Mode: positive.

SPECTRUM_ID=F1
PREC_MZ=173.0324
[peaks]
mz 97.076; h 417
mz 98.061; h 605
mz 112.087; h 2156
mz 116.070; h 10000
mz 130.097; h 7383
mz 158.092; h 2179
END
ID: Formula: undetermined. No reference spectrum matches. Eluted at 120 s.

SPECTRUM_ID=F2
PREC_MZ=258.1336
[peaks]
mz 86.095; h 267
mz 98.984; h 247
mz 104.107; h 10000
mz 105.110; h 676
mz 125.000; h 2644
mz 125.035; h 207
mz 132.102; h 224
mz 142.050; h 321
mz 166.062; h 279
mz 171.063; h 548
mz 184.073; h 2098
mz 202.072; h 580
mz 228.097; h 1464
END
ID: By mass alone: 104.107 C5H14NO+. Candidate ion formulas, none certain: C12H20NO5+ 0.16. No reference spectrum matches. Eluted at 161 s.

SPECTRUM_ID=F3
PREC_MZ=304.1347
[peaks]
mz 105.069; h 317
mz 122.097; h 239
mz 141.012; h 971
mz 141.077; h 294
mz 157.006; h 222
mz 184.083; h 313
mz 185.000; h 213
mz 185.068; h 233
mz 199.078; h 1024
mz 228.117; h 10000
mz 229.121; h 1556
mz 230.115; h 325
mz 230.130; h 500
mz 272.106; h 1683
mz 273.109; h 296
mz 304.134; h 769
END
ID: Precursor loses CH4O to 272.106. Candidate ion formulas, none certain: C12H22N3O4S+ 0.21. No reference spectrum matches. Eluted at 181 s.

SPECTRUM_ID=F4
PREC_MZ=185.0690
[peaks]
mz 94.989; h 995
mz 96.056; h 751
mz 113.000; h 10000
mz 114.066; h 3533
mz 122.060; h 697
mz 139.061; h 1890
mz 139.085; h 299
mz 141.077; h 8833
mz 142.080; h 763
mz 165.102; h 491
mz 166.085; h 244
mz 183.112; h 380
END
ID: Precursor loses CO2 to 141.077, CH2O2 to 139.061. Formula: undetermined. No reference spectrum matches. Eluted at 200 s.

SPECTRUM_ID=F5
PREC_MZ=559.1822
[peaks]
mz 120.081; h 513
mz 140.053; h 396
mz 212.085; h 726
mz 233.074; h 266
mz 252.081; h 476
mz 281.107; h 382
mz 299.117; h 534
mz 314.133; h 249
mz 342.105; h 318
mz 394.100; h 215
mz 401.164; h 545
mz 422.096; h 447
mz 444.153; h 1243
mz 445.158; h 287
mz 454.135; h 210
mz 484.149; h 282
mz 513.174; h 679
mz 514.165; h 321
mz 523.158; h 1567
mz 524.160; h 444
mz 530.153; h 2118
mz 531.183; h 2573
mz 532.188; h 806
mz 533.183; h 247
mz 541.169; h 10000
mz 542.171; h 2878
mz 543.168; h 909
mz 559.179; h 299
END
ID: Precursor loses H2O to 541.169, CO to 531.183, 2 H2O to 523.158. By mass alone: 120.081 C8H10N+. Formula: undetermined. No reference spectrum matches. Eluted at 810 s.

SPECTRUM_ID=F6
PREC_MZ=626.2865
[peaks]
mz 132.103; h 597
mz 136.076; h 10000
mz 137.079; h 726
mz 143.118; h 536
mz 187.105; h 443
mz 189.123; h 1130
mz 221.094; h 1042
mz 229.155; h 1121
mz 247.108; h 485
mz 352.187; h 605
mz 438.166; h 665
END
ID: By mass alone: 143.118 C7H15N2O+, 132.103 C6H14NO2+. Formula: undetermined. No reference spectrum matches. Eluted at 875 s.

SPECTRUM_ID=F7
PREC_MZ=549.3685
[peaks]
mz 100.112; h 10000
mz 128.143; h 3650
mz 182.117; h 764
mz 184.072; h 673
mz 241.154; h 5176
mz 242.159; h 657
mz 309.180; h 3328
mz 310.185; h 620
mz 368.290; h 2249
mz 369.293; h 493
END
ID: By mass alone: 128.143 C8H18N+, 100.112 C6H14N+. Formula: undetermined. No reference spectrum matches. Eluted at 946 s.

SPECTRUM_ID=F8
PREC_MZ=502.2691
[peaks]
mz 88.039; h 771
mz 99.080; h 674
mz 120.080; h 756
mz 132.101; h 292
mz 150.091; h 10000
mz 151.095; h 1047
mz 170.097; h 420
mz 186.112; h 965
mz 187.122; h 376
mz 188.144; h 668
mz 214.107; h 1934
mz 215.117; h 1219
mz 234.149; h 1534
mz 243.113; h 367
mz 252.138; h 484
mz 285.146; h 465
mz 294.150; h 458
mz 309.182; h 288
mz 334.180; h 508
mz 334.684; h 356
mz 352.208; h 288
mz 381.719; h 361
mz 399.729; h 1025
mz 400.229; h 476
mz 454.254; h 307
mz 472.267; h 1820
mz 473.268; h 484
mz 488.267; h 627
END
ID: By mass alone: 120.080 C8H10N+, 88.039 C3H6NO2+. Formula: undetermined. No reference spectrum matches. Eluted at 960 s.

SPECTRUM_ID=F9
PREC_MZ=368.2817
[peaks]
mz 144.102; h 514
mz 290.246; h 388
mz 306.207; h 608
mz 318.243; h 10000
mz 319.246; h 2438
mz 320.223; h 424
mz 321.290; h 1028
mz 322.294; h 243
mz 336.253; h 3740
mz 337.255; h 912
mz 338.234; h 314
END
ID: Best ion formula, uncertain: C21H38NO4+. Eluted at 1277 s.
Peak formulas, by exact mass: 336.253 C20H34NO3+; 320.223 C19H30NO3+; 318.243 C20H32NO2+; 306.207 C18H28NO3+; 144.102 C7H14NO2+

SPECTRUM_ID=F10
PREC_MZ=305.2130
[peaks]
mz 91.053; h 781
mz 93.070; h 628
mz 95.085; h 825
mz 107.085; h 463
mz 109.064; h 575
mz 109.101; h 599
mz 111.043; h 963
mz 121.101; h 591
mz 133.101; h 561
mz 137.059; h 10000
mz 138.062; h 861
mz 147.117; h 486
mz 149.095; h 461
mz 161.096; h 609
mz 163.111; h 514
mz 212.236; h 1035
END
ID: C19H29O3+; most likely C19H28O3 as [M+H]+. No structure assigned. Eluted at 1305 s.
Peak formulas, by exact mass: 163.111 C11H15O+; 161.096 C11H13O+; 149.095 C10H13O+; 147.117 C11H15+; 137.059 C8H9O2+; 133.101 C10H13+; 121.101 C9H13+; 111.043 C6H7O2+; 109.101 C8H13+; 109.064 C7H9O+; 107.085 C8H11+; 95.085 C7H11+; 93.070 C7H9+; 91.053 C7H7+
Candidates for C19H28O3 [M+H]+, with the chance of each: [8]-Shogaol, CCCCCCCC=CC(=O)CCc1ccc(O)c(OC)c1 (13%); not listed (87%)

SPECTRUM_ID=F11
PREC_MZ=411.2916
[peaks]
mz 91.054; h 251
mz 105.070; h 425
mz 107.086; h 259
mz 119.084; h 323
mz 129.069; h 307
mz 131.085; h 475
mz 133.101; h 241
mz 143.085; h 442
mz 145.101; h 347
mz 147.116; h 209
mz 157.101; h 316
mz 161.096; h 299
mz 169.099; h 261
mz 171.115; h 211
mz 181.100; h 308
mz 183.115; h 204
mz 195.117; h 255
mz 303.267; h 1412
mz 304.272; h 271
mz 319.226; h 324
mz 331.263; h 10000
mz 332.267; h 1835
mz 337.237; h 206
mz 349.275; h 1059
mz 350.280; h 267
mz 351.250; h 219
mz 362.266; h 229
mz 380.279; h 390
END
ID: Candidate ion formulas, none certain: C27H39O3+ 0.78. Under C27H39O3+: peaks explained: 331.263 C22H35O2+, 303.267 C21H35O+, 143.085 C11H11+, 131.085 C10H11+, 105.070 C8H9+. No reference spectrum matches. Eluted at 1340 s.

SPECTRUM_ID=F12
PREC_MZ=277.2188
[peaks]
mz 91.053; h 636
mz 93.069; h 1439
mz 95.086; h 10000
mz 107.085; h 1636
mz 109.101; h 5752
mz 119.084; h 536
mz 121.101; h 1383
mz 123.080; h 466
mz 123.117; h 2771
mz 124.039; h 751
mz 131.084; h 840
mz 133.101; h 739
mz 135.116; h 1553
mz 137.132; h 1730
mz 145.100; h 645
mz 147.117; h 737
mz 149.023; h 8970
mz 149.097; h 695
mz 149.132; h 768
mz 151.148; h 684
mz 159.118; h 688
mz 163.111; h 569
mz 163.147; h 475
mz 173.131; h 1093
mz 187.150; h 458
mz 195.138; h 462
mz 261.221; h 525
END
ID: By mass alone: 123.117 C9H15+, 95.086 C7H11+. Formula: undetermined. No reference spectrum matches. Eluted at 1397 s.

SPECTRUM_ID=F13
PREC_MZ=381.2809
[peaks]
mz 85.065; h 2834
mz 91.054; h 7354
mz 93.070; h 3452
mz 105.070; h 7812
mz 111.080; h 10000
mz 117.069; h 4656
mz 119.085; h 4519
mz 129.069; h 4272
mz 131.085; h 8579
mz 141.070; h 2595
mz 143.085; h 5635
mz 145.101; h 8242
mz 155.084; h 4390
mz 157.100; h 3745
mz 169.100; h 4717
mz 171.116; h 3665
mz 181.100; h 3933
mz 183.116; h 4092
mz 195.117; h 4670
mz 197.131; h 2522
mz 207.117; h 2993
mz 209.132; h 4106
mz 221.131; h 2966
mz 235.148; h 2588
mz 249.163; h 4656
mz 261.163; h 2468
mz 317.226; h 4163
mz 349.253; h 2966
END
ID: Precursor loses CH4O to 349.253. Candidate ion formulas, none certain: C26H37O2+ 0.68. Under C26H37O2+: fragments: 349.253 C25H33O+, 317.226 C24H29+, 249.163 C19H21+, 235.148 C18H19+, 221.131 C17H17+, 209.132 C16H17+, 207.117 C16H15+, 197.131 C15H17+, 195.117 C15H15+, 183.116 C14H15+, 181.100 C14H13+, 171.116 C13H15+, 169.100 C13H13+, 157.100 C12H13+, 155.084 C12H11+, 145.101 C11H13+, 143.085 C11H11+, 141.070 C11H9+, 131.085 C10H11+, 129.069 C10H9+, 119.085 C9H11+, 117.069 C9H9+, 111.080 C7H11O+, 105.070 C8H9+, 93.070 C7H9+, 91.054 C7H7+, 85.065 C5H9O+. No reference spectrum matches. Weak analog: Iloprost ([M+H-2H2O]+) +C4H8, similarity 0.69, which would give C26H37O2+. Eluted at 1434 s.

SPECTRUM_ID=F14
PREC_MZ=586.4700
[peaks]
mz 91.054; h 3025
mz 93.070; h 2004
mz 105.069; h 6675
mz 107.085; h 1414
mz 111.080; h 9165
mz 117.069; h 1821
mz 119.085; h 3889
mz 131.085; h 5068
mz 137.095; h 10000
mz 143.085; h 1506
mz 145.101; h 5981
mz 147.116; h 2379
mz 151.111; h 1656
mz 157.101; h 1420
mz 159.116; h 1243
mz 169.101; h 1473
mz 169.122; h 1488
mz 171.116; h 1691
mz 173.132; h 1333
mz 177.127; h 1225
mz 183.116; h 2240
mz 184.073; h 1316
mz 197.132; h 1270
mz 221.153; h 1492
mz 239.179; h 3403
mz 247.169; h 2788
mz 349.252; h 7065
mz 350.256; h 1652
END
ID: By mass alone: 169.101 C13H13+, 159.116 C12H15+, 147.116 C11H15+, 145.101 C11H13+, 119.085 C9H11+, 117.069 C9H9+, 105.069 C8H9+, 93.070 C7H9+. Formula: undetermined. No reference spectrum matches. Eluted at 1436 s.

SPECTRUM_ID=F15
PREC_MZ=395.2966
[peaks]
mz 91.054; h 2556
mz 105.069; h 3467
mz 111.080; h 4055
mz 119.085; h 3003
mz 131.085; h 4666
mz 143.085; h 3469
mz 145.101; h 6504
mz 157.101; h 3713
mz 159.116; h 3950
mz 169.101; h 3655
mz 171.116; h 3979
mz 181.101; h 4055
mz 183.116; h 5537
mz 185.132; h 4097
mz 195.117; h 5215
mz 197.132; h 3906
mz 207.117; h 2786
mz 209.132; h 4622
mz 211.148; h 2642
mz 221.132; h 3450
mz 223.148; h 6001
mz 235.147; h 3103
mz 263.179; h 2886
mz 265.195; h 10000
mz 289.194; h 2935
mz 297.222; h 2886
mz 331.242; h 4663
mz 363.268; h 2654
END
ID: Best ion formula, uncertain: C27H39O2+. Eluted at 1487 s.
Peak formulas, by exact mass: 363.268 C26H35O+; 331.242 C25H31+; 297.222 C21H29O+; 265.195 C20H25+; 263.179 C20H23+; 235.147 C18H19+; 223.148 C17H19+; 221.132 C17H17+; 211.148 C16H19+; 209.132 C16H17+; 207.117 C16H15+; 197.132 C15H17+; 195.117 C15H15+; 185.132 C14H17+; 183.116 C14H15+; 181.101 C14H13+; 171.116 C13H15+; 169.101 C13H13+; 159.116 C12H15+; 157.101 C12H13+; 145.101 C11H13+; 143.085 C11H11+; 131.085 C10H11+; 119.085 C9H11+; 111.080 C7H11O+; 105.069 C8H9+; 91.054 C7H7+

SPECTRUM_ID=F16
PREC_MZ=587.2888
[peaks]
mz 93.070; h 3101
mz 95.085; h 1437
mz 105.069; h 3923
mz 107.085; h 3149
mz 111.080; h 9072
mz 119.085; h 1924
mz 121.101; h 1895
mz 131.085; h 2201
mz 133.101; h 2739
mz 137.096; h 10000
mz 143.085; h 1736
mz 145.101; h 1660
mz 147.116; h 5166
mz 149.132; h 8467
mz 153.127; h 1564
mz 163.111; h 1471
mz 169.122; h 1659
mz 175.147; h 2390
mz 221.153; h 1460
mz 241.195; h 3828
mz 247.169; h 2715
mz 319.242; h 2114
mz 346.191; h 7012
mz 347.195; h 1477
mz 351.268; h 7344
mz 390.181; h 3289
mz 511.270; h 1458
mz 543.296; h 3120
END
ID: Precursor loses CO2 to 543.296. Candidate ion formulas, none certain: C32H43O10+ 0.74. The first would be C32H42O10 as [M+H]+. Under C32H43O10+: main product ions: 543.296 C31H43O8+, 511.270 C30H39O7+, 351.268 C25H35O+, 319.242 C24H31+, 247.169 C16H23O2+, 241.195 C18H25+, 221.153 C14H21O2+, 175.147 C13H19+, 169.122 C10H17O2+, 163.111 C11H15O+, 153.127 C10H17O+, 149.132 C11H17+, 147.116 C11H15+, 145.101 C11H13+, 143.085 C11H11+, 137.096 C9H13O+, 133.101 C10H13+, 131.085 C10H11+, 121.101 C9H13+, 119.085 C9H11+, 111.080 C7H11O+, 107.085 C8H11+, 105.069 C8H9+, 95.085 C7H11+, 93.070 C7H9+. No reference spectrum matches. Eluted at 1505 s.

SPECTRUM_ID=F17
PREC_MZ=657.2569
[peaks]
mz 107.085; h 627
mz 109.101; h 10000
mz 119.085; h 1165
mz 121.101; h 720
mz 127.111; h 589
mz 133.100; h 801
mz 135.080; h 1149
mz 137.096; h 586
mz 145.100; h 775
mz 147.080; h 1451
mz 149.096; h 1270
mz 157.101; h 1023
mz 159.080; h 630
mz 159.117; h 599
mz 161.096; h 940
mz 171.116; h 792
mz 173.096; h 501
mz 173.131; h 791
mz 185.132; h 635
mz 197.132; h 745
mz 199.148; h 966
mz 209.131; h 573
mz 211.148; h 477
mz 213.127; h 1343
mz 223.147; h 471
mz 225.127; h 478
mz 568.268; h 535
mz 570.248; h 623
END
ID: By mass alone: 159.117 C12H15+, 121.101 C9H13+, 119.085 C9H11+, 109.101 C8H13+, 107.085 C8H11+. Candidate ion formulas, none certain: C34H41O13+ 0.16. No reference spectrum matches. Eluted at 1527 s.

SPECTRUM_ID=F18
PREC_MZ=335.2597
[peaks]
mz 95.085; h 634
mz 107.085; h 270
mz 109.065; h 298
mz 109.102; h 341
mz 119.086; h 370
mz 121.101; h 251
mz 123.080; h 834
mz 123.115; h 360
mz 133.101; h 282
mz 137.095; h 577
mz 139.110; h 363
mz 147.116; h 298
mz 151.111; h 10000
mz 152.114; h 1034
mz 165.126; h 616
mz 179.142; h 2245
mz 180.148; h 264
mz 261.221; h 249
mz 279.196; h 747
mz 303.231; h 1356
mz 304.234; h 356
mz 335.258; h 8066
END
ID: C21H35O3+; most likely C21H34O3 as [M+H]+. No structure assigned. Eluted at 1546 s.
Peak formulas, by exact mass: 335.258 C21H35O3+ (precursor); 303.231 C20H31O2+; 279.196 C17H27O3+; 179.142 C12H19O+; 165.126 C11H17O+; 151.111 C10H15O+; 137.095 C9H13O+; 123.080 C8H11O+; 95.085 C7H11+
Candidates for C21H34O3 [M+H]+, with the chance of each: CCCc1oc(C=CCCCCCCCCC(=O)OC)c(C)c1C (in silico) (16%); COC(=O)CC(C)CCC1(C)C2=C(CCC1C)C(C)(C)C(=O)CC2 (3%); not listed (81%)

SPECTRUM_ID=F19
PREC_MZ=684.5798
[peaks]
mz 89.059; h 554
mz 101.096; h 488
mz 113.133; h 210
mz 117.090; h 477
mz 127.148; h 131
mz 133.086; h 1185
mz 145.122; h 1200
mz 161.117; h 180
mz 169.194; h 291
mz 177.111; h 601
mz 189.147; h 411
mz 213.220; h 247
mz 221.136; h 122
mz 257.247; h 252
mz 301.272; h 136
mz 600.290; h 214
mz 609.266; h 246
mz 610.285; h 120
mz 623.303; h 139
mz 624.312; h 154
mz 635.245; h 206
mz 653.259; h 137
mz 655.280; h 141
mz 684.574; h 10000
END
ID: By mass alone: 169.194 C12H25+, 127.148 C9H19+, 113.133 C8H17+, 89.059 C4H9O2+. Formula: undetermined. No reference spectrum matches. Eluted at 1562 s.

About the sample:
Source given for the study: freshwater phytoplankton environmental sample
Acquired on: impact
Study design: Phytoplankton and cyanopeptide profiles were studied in three hypertrophic fishponds sampled monthly from April to September. Plankton-net biomass extracts were analysed by LC-MS/MS and GNPS molecular networking.
This injection: material: plankton net biomass from pond surface water; extract: 75% methanol in water; setting: eutrophic fishpond; method: C18 reversed-phase, ESI positive, Bruker Impact HD QTOF
Study: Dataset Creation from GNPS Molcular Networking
